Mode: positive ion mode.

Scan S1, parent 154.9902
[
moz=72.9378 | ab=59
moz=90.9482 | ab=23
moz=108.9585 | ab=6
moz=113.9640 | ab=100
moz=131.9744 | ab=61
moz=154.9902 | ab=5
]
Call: Reads as inorganic or metal-containing ion. RT = 0.2 min

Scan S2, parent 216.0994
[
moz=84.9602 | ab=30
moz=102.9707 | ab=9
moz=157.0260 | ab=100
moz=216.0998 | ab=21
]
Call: Ion C11H15NNaO2+, likely [M+Na]+ of C11H15NO2; structure open. A better scan would help confirm this. RT = 0.2 min.
Assigned peaks: 157.0260 C8H6NaO2+ (C3H9N lost) | 216.0998 C11H15NNaO2+ (precursor)

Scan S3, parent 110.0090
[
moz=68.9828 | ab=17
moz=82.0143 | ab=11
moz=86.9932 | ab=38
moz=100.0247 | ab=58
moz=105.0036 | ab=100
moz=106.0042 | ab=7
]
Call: Probably not a sample metabolite as such: magnesium adduct ion, MgC3H4NO2+. RT = 0.2 min

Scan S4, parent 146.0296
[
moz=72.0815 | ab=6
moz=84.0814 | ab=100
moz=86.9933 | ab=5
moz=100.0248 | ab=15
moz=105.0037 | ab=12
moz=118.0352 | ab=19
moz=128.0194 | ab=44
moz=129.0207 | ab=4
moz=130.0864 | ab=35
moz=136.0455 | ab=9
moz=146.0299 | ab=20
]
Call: Probably not a sample metabolite as such: magnesium adduct ion, MgC3H8NO4+. RT = 0.2 min

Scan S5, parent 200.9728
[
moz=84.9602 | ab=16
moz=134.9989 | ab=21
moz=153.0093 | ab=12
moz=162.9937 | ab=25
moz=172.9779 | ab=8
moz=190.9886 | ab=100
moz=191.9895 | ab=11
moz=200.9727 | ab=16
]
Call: Probably not a sample metabolite as such: calcium adduct ion, CaC8H3NO3+. RT = 0.2 min

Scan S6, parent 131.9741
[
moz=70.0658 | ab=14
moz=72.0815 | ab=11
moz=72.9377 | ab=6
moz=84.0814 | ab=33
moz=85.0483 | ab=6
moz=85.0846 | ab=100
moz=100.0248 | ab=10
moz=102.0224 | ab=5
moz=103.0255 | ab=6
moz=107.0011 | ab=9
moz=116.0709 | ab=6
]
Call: Probably not a sample metabolite as such: iron adduct ion, FeC2H6NO2+. A better scan would help confirm this. RT = 0.2 min

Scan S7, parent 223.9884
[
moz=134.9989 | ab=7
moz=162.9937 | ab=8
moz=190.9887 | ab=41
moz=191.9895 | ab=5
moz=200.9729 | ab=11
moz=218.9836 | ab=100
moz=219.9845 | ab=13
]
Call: Reads as metal adduct ion. RT = 0.2 min

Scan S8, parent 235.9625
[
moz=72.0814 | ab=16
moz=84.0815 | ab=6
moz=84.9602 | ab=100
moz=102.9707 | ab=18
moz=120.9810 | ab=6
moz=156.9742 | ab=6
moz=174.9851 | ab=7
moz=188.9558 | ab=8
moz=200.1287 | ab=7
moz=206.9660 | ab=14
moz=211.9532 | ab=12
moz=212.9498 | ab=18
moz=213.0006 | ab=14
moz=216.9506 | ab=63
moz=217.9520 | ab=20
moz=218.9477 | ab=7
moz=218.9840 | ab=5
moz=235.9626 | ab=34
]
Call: Reads as inorganic or metal-containing ion. RT = 0.2 min

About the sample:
Species: Rattus norvegicus
Acquired on: Q Exactive
Latitude and longitude as deposited: 42.06 N, 87.67 W
Method: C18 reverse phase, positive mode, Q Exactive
Material: feces
Strain: Sprague Dawley
Extract: methanol-water methanol-water (1:1)
Treatment: control diet
Time: time point 2
Dataset: ONR Primary - Stool and Plasma
Tags: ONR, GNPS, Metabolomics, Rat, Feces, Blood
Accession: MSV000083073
